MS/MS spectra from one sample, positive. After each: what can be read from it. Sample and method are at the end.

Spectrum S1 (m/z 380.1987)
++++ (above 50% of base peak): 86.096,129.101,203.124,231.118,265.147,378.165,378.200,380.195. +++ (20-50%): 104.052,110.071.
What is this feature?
By mass alone: 110.071 C5H8N3+, 86.096 C5H12N+. tR 2.1 min.

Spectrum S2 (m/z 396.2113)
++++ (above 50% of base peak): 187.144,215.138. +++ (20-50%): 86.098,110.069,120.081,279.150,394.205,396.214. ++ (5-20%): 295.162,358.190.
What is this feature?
By mass alone: 120.081 C8H10N+. tR 2.2 min.

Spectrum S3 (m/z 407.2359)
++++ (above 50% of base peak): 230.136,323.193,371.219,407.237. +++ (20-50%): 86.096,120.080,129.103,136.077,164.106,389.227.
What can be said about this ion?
By mass alone: 129.103 C6H13N2O+, 120.080 C8H10N+, 86.096 C5H12N+. tR 2.1 min.

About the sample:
Organism or sample type: Mus musculus
Acquired on: maXis
Strain: C57Bl/6
Antibiotics: none
Time: 11 months
Extract: ethanol-water (9:1)
Material: feces
Method: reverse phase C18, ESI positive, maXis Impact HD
Health: HCC
Treatment: high-fat diet
Data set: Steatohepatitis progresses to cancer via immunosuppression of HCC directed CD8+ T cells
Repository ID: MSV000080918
